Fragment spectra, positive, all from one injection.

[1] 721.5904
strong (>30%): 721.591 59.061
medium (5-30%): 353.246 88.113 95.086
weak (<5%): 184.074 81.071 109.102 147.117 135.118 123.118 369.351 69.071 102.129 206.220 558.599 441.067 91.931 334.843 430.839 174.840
Tentative composition C49H78NaO2+. RT = 16.9 min

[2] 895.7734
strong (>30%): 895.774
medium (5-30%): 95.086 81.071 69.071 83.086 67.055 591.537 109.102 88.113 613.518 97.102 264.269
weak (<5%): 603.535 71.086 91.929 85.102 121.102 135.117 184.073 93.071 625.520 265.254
Tentative composition C56H104NaO6+. RT = 16.9 min.
Fragment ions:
895.774 C56H104NaO6+ precursor
625.520 C39H70NaO4+
613.518 C38H70NaO4+
265.254 C18H33O+
135.117 C10H15+
121.102 C9H13+
109.102 C8H13+
97.102 C7H13+
95.086 C7H11+
93.071 C7H9+
85.102 C6H13+
83.086 C6H11+
81.071 C6H9+
71.086 C5H11+
69.071 C5H9+
67.055 C5H7+

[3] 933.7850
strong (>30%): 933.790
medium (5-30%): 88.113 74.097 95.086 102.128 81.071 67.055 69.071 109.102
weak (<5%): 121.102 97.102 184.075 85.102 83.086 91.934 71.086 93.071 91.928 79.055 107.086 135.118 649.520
Tentative composition C59H106NaO6+. RT = 16.9 min

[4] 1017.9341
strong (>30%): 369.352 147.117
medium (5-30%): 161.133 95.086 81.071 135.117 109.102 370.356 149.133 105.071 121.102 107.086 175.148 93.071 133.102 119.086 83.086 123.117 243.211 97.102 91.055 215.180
Low-mass fragments fit 123.117 C9H15+, 121.102 C9H13+, 119.086 C9H11+, 109.102 C8H13+, 107.086 C8H11+, 105.071 C8H9+, 97.102 C7H13+, 95.086 C7H11+, 93.071 C7H9+, 91.055 C7H7+, 83.086 C6H11+, 81.071 C6H9+. RT = 16.9 min

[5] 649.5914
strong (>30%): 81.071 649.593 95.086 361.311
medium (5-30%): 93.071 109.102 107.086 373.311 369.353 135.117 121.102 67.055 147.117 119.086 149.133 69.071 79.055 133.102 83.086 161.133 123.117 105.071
Tentatively the lipid CE 18:2 (C45H76O2, [M+H]+). RT = 16.9 min.
Fragment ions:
649.593 C45H77O2+ precursor
373.311 C25H41O2+
369.353 C27H45+
361.311 C24H41O2+
161.133 C12H17+
149.133 C11H17+
147.117 C11H15+
135.117 C10H15+
133.102 C10H13+
123.117 C9H15+
121.102 C9H13+
119.086 C9H11+
109.102 C8H13+
107.086 C8H11+
105.071 C8H9+
95.086 C7H11+
93.071 C7H9+
83.086 C6H11+
81.071 C6H9+
79.055 C6H7+
69.071 C5H9+
67.055 C5H7+

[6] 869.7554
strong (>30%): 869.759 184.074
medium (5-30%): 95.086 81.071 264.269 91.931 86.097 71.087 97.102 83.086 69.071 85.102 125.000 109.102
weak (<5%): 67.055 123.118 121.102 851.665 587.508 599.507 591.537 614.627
Low-mass fragments fit 123.118 C9H15+, 121.102 C9H13+, 109.102 C8H13+, 97.102 C7H13+, 95.086 C7H11+, 86.097 C5H12N+, 85.102 C6H13+, 83.086 C6H11+, 81.071 C6H9+, 71.087 C5H11+, 69.071 C5H9+, 67.055 C5H7+. RT = 17.0 min

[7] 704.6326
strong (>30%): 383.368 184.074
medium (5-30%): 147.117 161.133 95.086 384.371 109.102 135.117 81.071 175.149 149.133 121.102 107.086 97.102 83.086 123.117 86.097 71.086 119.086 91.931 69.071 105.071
Low-mass fragments fit 135.117 C10H15+, 123.117 C9H15+, 121.102 C9H13+, 119.086 C9H11+, 109.102 C8H13+, 107.086 C8H11+, 105.071 C8H9+, 97.102 C7H13+, 95.086 C7H11+, 86.097 C5H12N+, 83.086 C6H11+, 81.071 C6H9+, 71.086 C5H11+, 69.071 C5H9+. RT = 17.0 min

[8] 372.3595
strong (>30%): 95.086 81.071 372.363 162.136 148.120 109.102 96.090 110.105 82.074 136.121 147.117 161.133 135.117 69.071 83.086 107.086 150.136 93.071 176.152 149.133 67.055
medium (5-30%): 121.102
Low-mass fragments fit 161.133 C12H17+, 149.133 C11H17+, 121.102 C9H13+, 109.102 C8H13+, 107.086 C8H11+, 95.086 C7H11+, 93.071 C7H9+, 83.086 C6H11+, 81.071 C6H9+, 69.071 C5H9+, 67.055 C5H7+. RT = 17.0 min

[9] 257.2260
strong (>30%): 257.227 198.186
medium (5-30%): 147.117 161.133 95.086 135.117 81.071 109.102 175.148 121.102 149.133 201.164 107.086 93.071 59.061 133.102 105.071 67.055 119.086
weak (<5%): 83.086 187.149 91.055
Composition C19H29+; not identified further. RT = 17.0 min.
Candidates, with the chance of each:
CC12C=CCC1C1CC=C3CCCCC3(C)C1CC2 as [M+H]+: 0.21
Androstenol, CC12C=CCC1C1CCC3CC(O)CCC3(C)C1CC2 as [M+H-H2O]+: 0.07
Androstane-3,17-diol, CC12CCC3C(CCC4CC(O)CCC43C)C1CCC2O as [M+H-2H2O]+: 0.06
CC12CCCC=C1CCC1C2CCC2(C)C(O)CCC12 as [M+H-H2O]+: 0.04
not listed: 0.62
Fragment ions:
257.227 C19H29+ precursor
201.164 C15H21+ loss of C4H8
187.149 C14H19+ loss of C5H10
175.148 C13H19+ loss of C6H10
161.133 C12H17+ loss of C7H12
149.133 C11H17+
147.117 C11H15+
135.117 C10H15+
133.102 C10H13+
121.102 C9H13+
119.086 C9H11+
109.102 C8H13+
107.086 C8H11+
105.071 C8H9+
95.086 C7H11+
93.071 C7H9+
91.055 C7H7+
83.086 C6H11+
81.071 C6H9+
67.055 C5H7+

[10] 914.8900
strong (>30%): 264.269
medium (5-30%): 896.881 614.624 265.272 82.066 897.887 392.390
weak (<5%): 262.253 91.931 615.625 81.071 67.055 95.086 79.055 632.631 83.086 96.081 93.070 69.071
C60H116NO4+; most likely C60H115NO4 as [M+H]+. No structure assigned. RT = 17.0 min.
Candidates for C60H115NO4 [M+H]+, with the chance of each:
CCCCCCCCC=CCCCCCCCC(=O)OCC(NC(=O)CCCCCCCCCCCCCCCCCCCCCCC)C(O)C=CCCCCCCCCCCCCC (in silico): 0.18
not listed: 0.82
Fragment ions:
896.881 C60H114NO3+ loss of H2O
614.624 C42H80NO+
392.390 C26H50NO+
264.269 C18H34N+
262.253 C18H32N+
82.066 C5H8N+

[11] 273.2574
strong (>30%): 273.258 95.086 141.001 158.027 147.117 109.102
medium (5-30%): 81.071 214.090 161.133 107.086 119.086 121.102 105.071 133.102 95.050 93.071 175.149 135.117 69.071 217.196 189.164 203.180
Tentative composition C20H33+. RT = 17.0 min.
Fragment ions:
273.258 C20H33+ precursor
217.196 C16H25+ loss of C4H8
203.180 C15H23+ loss of C5H10
189.164 C14H21+ loss of C6H12
175.149 C13H19+ loss of C7H14
161.133 C12H17+
147.117 C11H15+
135.117 C10H15+
133.102 C10H13+
121.102 C9H13+
119.086 C9H11+
109.102 C8H13+
107.086 C8H11+
105.071 C8H9+
95.086 C7H11+
93.071 C7H9+
81.071 C6H9+
69.071 C5H9+

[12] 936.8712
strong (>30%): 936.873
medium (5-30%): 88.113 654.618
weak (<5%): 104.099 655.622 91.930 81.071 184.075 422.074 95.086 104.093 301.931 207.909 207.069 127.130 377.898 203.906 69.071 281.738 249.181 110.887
Low-mass fragments fit 95.086 C7H11+, 88.113 C5H14N+, 81.071 C6H9+, 69.071 C5H9+. RT = 17.0 min

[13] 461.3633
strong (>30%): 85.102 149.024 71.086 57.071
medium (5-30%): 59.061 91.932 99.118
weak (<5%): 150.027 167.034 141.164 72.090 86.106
Tentatively CC(C)CCCCCCCCOC(=O)c1ccccc1C(=O)OCCCCCCCC(C)C or a related isomer (C29H48O4, [M+H]+). Likely class: Benzene and substituted derivatives. RT = 17.0 min.
Candidates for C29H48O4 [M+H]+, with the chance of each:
CC(C)CCCCCCCCOC(=O)c1ccccc1C(=O)OCCCCCCCC(C)C: 0.08
1-O-decyl 2-O-undecyl benzene-1,2-dicarboxylate, CCCCCCCCCCCOC(=O)c1ccccc1C(=O)OCCCCCCCCCC: 0.08
CC(C)CCCCCCCCCCOC(=O)c1ccccc1C(=O)OCCCCCC(C)C: 0.05
1-O-decyl 2-O-(9-methyldecyl) benzene-1,2-dicarboxylate, CCCCCCCCCCOC(=O)c1ccccc1C(=O)OCCCCCCCCC(C)C: 0.04
2-O-(8-methylnonyl) 1-O-undecyl benzene-1,2-dicarboxylate, CCCCCCCCCCCOC(=O)c1ccccc1C(=O)OCCCCCCCC(C)C: 0.03
not listed: 0.72
Fragment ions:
149.024 C8H5O3+
99.118 C7H15+
85.102 C6H13+
71.086 C5H11+
57.071 C4H9+

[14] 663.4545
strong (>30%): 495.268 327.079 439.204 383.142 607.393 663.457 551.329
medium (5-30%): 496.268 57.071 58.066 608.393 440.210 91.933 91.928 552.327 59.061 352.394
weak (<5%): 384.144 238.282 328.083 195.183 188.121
[M+H]+ of C42H63O4P; probably Tris(2,4-di-tert-butylphenyl)phosphate, CC(C)(C)c1ccc(OP(=O)(Oc2ccc(C(C)(C)C)cc2C(C)(C)C)Oc2ccc(C(C)(C)C)cc2C(C)(C)C)c(C(C)(C)C)c1 or a near isomer. Likely class: Organic phosphoric acids and derivatives. RT = 17.0 min.
Candidates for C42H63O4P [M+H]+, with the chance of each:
Tris(2,4-di-tert-butylphenyl)phosphate, CC(C)(C)c1ccc(OP(=O)(Oc2ccc(C(C)(C)C)cc2C(C)(C)C)Oc2ccc(C(C)(C)C)cc2C(C)(C)C)c(C(C)(C)C)c1: 0.30
tris(3,5-ditert-butylphenyl) phosphate, CC(C)(C)c1cc(OP(=O)(Oc2cc(C(C)(C)C)cc(C(C)(C)C)c2)Oc2cc(C(C)(C)C)cc(C(C)(C)C)c2)cc(C(C)(C)C)c1: 0.05
tris[2-(2,4,4-trimethylpentan-2-yl)phenyl] phosphate, CC(C)(C)CC(C)(C)c1ccccc1OP(=O)(Oc1ccccc1C(C)(C)CC(C)(C)C)Oc1ccccc1C(C)(C)CC(C)(C)C: 0.05
not listed: 0.60
Fragment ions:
663.457 C42H64O4P+ precursor
607.393 C38H56O4P+ loss of C4H8
551.329 C34H48O4P+
495.268 C30H40O4P+
439.204 C26H32O4P+
383.142 C22H24O4P+
327.079 C18H16O4P+
57.071 C4H9+

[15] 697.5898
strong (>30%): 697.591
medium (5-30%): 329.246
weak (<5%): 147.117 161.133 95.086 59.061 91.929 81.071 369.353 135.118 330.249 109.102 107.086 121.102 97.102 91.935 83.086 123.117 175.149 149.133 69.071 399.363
Tentatively the lipid CE 20:3 (C47H78O2, [M+Na]+). RT = 17.0 min.
Fragment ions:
697.591 C47H78NaO2+ precursor
329.246 C20H34NaO2+
175.149 C13H19+
161.133 C12H17+
149.133 C11H17+
147.117 C11H15+
135.118 C10H15+
123.117 C9H15+
121.102 C9H13+
109.102 C8H13+
107.086 C8H11+
97.102 C7H13+
95.086 C7H11+
83.086 C6H11+
81.071 C6H9+
69.071 C5H9+

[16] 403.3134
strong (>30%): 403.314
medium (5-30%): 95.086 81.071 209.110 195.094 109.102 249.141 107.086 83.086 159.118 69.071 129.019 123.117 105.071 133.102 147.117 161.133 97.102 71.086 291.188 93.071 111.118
Low-mass fragments fit 159.118 C12H15+, 133.102 C10H13+, 123.117 C9H15+, 111.118 C8H15+, 109.102 C8H13+, 107.086 C8H11+, 105.071 C8H9+, 97.102 C7H13+, 95.086 C7H11+, 93.071 C7H9+, 83.086 C6H11+, 81.071 C6H9+, 71.086 C5H11+, 69.071 C5H9+. Ranked ion formulas (unconfirmed): C28H39N2+ (score 0.11, explains 95%). RT = 17.0 min

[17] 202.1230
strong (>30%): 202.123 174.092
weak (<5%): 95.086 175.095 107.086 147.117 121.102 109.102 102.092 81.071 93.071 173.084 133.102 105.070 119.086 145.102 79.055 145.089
C13H16NO+; most likely C13H15NO as [M+H]+. No structure assigned. RT = 17.0 min.
Candidates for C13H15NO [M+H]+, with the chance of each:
6-ethoxy-2,4-dimethylquinoline, CCOc1ccc2nc(C)cc(C)c2c1: 0.45
not listed: 0.55
Fragment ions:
202.123 C13H16NO+ precursor
174.092 C11H12NO+ loss of C2H4
147.117 C11H15+ loss of C2HNO
121.102 C9H13+ loss of C4H3NO
109.102 C8H13+ loss of C5H3NO
107.086 C8H11+ loss of C5H5NO
102.092 C5H12NO+
95.086 C7H11+
81.071 C6H9+

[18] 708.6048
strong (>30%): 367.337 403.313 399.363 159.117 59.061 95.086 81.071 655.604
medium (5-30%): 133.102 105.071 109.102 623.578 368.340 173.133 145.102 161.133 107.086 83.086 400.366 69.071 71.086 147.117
Tentative composition C44H83ClNO3+. RT = 17.1 min.
Fragment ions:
367.337 C27H43+
173.133 C13H17+
161.133 C12H17+
159.117 C12H15+
147.117 C11H15+
145.102 C11H13+
133.102 C10H13+
109.102 C8H13+
107.086 C8H11+
105.071 C8H9+
95.086 C7H11+
83.086 C6H11+
81.071 C6H9+
71.086 C5H11+
69.071 C5H9+

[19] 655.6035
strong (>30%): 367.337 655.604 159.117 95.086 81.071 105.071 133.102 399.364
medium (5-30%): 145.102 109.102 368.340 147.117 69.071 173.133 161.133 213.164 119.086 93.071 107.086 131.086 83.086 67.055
C44H79O3+; most likely C44H78O3 as [M+H]+. No structure assigned. RT = 17.1 min.
Fragment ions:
655.604 C44H79O3+ precursor
399.364 C28H47O+
367.337 C27H43+
213.164 C16H21+
173.133 C13H17+
161.133 C12H17+
159.117 C12H15+
147.117 C11H15+
145.102 C11H13+
133.102 C10H13+
131.086 C10H11+
119.086 C9H11+
109.102 C8H13+
107.086 C8H11+
105.071 C8H9+
95.086 C7H11+
93.071 C7H9+
83.086 C6H11+
81.071 C6H9+
69.071 C5H9+
67.055 C5H7+

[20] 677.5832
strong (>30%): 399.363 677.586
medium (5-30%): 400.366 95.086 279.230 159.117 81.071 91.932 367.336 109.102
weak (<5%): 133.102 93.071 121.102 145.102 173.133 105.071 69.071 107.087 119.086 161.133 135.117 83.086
Tentative composition C44H78NaO3+. RT = 17.1 min.
Fragment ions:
677.586 C44H78NaO3+ precursor
279.230 C16H32NaO2+
159.117 C12H15+
145.102 C11H13+
133.102 C10H13+
121.102 C9H13+
109.102 C8H13+
95.086 C7H11+
93.071 C7H9+
81.071 C6H9+

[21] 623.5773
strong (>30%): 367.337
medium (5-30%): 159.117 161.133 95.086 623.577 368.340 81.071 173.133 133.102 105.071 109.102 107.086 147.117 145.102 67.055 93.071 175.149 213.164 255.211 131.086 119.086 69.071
Tentative composition C43H75O2+. Likely class: Steroids and steroid derivatives. RT = 17.1 min.
Candidates, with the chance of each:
CCCCCCCCCCCCCCCC(=O)OC1CCC2(C)C(=CC=C3C2CCC2(C)C3CCC2C(C)CCCC(C)C)C1 as [M+H]+: 0.17
CCCCCCCCCCCCCCCC(=O)OC1CCC2(C)C3CCC4(C)C(C(C)CCCC(C)C)CCC4C3CC3OC32C1 as [M+H-H2O]+: 0.04
not listed: 0.79
Fragment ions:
623.577 C43H75O2+ precursor
367.337 C27H43+
255.211 C19H27+
213.164 C16H21+
175.149 C13H19+
173.133 C13H17+
161.133 C12H17+
159.117 C12H15+
147.117 C11H15+
145.102 C11H13+
133.102 C10H13+
131.086 C10H11+
119.086 C9H11+
109.102 C8H13+
107.086 C8H11+
105.071 C8H9+
95.086 C7H11+
93.071 C7H9+
81.071 C6H9+
69.071 C5H9+
67.055 C5H7+

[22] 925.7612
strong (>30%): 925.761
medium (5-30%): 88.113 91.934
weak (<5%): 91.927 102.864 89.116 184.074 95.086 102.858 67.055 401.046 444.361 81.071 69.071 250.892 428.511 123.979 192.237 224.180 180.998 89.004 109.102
Tentative composition C57H106KO6+. Another ion of the same compound would help confirm this. RT = 17.1 min

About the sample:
Organism: Homo sapiens
Instrument: Q-Exactive
Preparation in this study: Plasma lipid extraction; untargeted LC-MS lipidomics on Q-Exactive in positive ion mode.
Clinical group: normal control
Material: plasma
Method: positive mode LC-MS, Q-Exactive
Data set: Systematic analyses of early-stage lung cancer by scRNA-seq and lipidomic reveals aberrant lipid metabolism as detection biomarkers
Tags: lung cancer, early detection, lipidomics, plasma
